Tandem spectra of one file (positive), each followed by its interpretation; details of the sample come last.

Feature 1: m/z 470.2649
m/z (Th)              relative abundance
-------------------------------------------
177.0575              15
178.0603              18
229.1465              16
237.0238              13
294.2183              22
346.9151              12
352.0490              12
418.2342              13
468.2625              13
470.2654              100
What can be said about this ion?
Tentative composition C26H36N3O5+. A better scan would help confirm this. tR 2.6 min.

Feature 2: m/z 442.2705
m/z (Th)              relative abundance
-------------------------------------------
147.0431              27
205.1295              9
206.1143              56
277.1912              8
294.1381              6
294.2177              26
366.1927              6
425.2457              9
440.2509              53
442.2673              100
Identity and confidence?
Tentative composition C25H36N3O4+. A better scan would help confirm this. tR 2.6 min.

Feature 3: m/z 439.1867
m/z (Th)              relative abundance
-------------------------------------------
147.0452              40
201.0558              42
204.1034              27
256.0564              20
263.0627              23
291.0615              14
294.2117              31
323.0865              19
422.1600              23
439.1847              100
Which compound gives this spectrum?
Tentative composition C24H27N2O6+. A better scan would help confirm this. tR 2.7 min.

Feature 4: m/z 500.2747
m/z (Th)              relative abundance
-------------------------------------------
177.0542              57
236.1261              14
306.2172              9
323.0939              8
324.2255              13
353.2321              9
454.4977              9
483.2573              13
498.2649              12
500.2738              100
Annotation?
Ion C27H38N3O6+, likely [M+H]+ of C27H37N3O6; structure open. tR 2.8 min.
Candidates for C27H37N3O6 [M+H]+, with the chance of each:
COc1cc(C=CC(=O)NCCCCNCCCNC(=O)CCc2ccc(O)c(OC)c2)ccc1O (in silico) (0.06)
COc1cc(C=CC(=O)NCCCCNCCCNC(O)C=Cc2ccc(O)c(OC)c2)ccc1O (0.05)
not listed (0.89)

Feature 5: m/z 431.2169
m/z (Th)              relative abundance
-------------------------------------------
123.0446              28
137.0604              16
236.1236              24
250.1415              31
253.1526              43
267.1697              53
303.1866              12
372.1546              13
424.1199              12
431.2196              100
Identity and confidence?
Tentative composition C23H31N2O6+. tR 2.8 min.

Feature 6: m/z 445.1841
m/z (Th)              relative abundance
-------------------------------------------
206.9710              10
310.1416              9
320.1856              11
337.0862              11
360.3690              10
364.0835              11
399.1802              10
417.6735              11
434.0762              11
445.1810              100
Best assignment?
Tentative composition C22H30NaO8+. This ion alone may not settle the call. tR 3.0 min.

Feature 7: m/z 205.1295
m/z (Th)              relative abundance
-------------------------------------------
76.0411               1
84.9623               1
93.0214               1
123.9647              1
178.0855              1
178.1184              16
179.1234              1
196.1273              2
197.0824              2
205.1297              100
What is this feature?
Tentative composition C10H18N2NaO+. tR 3.0 min.

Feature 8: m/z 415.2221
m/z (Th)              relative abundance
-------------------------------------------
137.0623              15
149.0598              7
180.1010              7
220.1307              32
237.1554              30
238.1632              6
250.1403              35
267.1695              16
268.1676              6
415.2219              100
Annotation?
Tentative composition C23H31N2O5+. A better scan would help confirm this. tR 3.0 min.

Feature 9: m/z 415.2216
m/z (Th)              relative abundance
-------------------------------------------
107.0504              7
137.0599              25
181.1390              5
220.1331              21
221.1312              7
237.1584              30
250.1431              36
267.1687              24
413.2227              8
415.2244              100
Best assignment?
Tentative composition C23H31N2O5+. A better scan would help confirm this. tR 3.0 min.

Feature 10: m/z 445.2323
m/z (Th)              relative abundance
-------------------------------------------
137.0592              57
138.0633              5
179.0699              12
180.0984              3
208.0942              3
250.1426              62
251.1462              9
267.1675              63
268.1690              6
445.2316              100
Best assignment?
Tentatively JBIR-94, COc1cc(CCC(=O)NCCCCNC(=O)CCc2ccc(O)c(OC)c2)ccc1O (C24H32N2O6, [M+H]+). Class: Phenols. tR 3.1 min.
Candidates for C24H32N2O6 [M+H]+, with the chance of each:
JBIR-94, COc1cc(CCC(=O)NCCCCNC(=O)CCc2ccc(O)c(OC)c2)ccc1O (0.65)
not listed (0.35)

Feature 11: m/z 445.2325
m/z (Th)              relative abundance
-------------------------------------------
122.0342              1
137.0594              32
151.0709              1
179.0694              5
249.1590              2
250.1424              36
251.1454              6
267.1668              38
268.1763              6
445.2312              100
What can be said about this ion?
Tentatively JBIR-94, COc1cc(CCC(=O)NCCCCNC(=O)CCc2ccc(O)c(OC)c2)ccc1O (C24H32N2O6, [M+H]+). Class: Phenols. tR 3.1 min.
Candidates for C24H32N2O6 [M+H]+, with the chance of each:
JBIR-94, COc1cc(CCC(=O)NCCCCNC(=O)CCc2ccc(O)c(OC)c2)ccc1O (0.65)
not listed (0.35)

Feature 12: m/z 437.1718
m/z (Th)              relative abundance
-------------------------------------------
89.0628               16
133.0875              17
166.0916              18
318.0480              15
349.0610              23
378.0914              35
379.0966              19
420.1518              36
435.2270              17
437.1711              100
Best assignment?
Tentative composition C24H25N2O6+. A better scan would help confirm this. tR 3.2 min.

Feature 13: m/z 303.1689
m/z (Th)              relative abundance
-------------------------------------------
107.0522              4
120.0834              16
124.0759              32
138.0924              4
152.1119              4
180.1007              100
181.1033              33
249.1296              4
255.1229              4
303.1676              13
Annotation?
Ion C17H23N2O3+, likely [M+H]+ of C17H22N2O3; structure open. A better scan would help confirm this. tR 3.3 min.

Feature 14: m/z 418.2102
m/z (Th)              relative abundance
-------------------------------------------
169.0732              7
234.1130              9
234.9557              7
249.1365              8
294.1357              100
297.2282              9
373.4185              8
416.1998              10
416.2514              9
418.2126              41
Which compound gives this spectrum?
Tentative composition C25H28N3O3+. A better scan would help confirm this. tR 3.4 min.

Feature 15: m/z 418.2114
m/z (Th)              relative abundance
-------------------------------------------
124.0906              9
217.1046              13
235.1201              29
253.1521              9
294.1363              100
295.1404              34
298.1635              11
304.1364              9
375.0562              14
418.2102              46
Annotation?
Ion C25H28N3O3+, likely [M+H]+ of C25H27N3O3; structure open. A better scan would help confirm this. tR 3.4 min.
Candidates, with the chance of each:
Milveterol, O=CNc1cc(C(O)CNCCc2ccc(NCC(O)c3ccccc3)cc2)ccc1O as [M+H-H2O]+ (0.07)
CCc1cc(C(=O)OOCc2ccccc2)c(C)nc1-c1ccc2c(ccn2C)c1 as [M+NH4]+ (0.05)
not listed (0.88)

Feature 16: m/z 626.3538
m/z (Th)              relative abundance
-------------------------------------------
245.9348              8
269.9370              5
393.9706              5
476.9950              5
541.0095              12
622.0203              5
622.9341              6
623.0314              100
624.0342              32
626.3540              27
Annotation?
Tentative composition C30H53NNaO11+. This ion alone may not settle the call. Some main peaks are unassigned, so the spectrum may be mixed. tR 3.5 min.

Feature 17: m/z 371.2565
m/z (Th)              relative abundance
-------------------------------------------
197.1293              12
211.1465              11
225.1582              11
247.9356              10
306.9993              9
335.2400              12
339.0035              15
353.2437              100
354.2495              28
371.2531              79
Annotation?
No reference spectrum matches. Ranked ion formulas (unconfirmed): C19H35N2O5+ (score 0.17, explains 49%). Precursor loses H2O to 353.2437. tR 3.6 min.

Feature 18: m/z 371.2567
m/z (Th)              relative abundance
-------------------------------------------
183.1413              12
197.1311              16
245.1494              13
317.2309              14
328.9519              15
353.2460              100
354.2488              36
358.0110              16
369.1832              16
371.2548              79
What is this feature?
Composition C24H35O3+; not identified further. A better scan would help confirm this. tR 3.6 min.

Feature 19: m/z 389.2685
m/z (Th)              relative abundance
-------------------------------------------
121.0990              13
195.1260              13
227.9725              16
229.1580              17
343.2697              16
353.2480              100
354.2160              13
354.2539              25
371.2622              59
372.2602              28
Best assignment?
Ion C24H37O4+, likely [M+H]+ of C24H36O4; structure open. tR 3.6 min.

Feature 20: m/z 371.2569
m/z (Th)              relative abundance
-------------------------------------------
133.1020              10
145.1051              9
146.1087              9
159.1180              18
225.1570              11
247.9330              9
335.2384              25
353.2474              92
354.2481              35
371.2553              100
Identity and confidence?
Tentative composition C24H35O3+. tR 3.8 min.

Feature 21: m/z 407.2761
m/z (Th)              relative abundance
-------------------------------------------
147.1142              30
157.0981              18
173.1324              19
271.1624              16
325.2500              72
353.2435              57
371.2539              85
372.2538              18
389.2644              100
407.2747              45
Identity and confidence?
Composition C24H39O5+; not identified further. A better scan would help confirm this. tR 4.0 min.

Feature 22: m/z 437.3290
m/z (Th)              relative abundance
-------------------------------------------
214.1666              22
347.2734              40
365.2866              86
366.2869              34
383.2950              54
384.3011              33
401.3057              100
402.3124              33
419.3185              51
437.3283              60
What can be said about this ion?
Tentative composition C26H45O5+. A better scan would help confirm this. tR 4.1 min.

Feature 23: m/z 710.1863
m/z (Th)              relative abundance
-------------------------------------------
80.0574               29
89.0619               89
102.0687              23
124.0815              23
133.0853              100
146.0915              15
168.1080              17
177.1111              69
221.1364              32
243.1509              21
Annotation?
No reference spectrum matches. No confident formula. tR 4.2 min.

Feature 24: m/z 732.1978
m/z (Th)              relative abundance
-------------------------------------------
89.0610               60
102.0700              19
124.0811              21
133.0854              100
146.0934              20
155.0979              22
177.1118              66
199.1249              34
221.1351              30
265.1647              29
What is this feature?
Tentative composition C37H34NO15+. A better scan would help confirm this. tR 4.2 min.

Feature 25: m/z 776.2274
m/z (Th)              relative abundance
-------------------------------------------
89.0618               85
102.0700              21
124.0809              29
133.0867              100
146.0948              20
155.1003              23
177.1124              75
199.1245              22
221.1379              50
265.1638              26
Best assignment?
Tentative composition C32H42NO21+. A better scan would help confirm this. tR 4.2 min.

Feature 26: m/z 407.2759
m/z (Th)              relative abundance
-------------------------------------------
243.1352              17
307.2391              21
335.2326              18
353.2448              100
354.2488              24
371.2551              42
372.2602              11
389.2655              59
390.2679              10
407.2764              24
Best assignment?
Composition C24H39O5+; not identified further. Class: Steroids and steroid derivatives. A better scan would help confirm this. tR 4.2 min.
Candidates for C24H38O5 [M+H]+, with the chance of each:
3-alpha-7-beta-12-keto, CC(CCC(=O)O)C1CCC2C3C(O)CC4CC(O)CCC4(C)C3CC(=O)C12C (0.06)
7-Ketodeoxycholic acid, CC(CCC(=O)O)C1CCC2C3C(=O)CC4CC(O)CCC4(C)C3CC(O)C12C (0.03)
3alpha,12beta-Dihydroxy-11-oxo-5beta-cholan-24-oic Acid, CC(CCC(=O)O)C1CCC2C3CCC4CC(O)CCC4(C)C3C(=O)C(O)C12C (0.03)
not listed (0.88)

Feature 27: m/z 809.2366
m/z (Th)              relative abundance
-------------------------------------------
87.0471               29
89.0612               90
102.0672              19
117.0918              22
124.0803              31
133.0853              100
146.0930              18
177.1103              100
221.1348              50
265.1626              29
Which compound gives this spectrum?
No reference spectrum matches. No confident formula. Fragments with one fitting formula: 117.0918 C6H13O2+. tR 4.3 min.

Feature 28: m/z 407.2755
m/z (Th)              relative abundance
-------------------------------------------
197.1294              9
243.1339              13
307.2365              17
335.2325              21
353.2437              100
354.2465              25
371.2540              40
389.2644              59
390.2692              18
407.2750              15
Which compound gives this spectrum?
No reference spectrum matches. Ranked ion formulas (unconfirmed): C19H39N2O7+ (score 0.66, explains 75%); C22H40NaO5+ (score 0.08, explains 70%). Top candidate: [M+H]+ of C19H38N2O7. Precursor loses H2O to 389.2644, 2 H2O to 371.2540, 3 H2O to 353.2437. tR 4.3 min.

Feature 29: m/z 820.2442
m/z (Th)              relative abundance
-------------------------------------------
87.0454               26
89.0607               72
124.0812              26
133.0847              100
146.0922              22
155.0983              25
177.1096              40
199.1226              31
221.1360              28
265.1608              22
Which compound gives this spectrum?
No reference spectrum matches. No confident formula. Fragments with one fitting formula: 89.0607 C4H9O2+. Often a marker: 89.0607 (polyethylene glycol unit); isomers are possible. tR 4.3 min.

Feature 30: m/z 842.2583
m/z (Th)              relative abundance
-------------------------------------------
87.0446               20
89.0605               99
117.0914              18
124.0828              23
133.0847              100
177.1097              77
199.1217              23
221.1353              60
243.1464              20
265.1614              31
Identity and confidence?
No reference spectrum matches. No confident formula. Fragments with one fitting formula: 117.0914 C6H13O2+, 89.0605 C4H9O2+, 87.0446 C4H7O2+. Often a marker: 89.0605 (polyethylene glycol unit); isomers are possible. tR 4.3 min.

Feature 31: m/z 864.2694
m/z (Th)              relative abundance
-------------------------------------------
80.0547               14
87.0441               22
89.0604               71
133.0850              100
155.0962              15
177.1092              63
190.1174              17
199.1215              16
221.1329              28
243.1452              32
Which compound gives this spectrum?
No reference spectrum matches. No confident formula. Fragments with one fitting formula: 89.0604 C4H9O2+, 87.0441 C4H7O2+. Often a marker: 89.0604 (polyethylene glycol unit); isomers are possible. tR 4.3 min.

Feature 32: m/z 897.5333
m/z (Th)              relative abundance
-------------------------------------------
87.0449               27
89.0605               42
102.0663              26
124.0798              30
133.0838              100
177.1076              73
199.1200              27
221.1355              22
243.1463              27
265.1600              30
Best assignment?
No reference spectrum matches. No confident formula. Fragments with one fitting formula: 89.0605 C4H9O2+, 87.0449 C4H7O2+. Often a marker: 89.0605 (polyethylene glycol unit); isomers are possible. tR 4.3 min.

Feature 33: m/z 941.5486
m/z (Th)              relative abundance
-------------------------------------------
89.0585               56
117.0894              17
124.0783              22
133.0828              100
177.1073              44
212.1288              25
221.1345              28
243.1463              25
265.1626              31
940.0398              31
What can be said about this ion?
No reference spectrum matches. No confident formula. Fragments with one fitting formula: 89.0585 C4H9O2+. Often a marker: 89.0585 (polyethylene glycol unit); isomers are possible. tR 4.3 min.

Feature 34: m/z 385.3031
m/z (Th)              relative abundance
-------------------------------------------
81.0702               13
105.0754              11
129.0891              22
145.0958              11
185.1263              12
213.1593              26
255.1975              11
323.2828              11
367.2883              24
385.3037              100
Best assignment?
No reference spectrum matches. No confident formula. Fragments with one fitting formula: 145.0958 C6H13N2O2+, 81.0702 C6H9+. tR 4.4 min.

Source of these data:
Organism or sample type: Homo sapiens
Mass spectrometer: impact
Run details: extract: ethanol-water (9:1); method: C18 reverse phase, ESI positive, Maxis Impact HD; time: day 18; material: feces; clinical group: healthy
Study: Malawi Legume Study
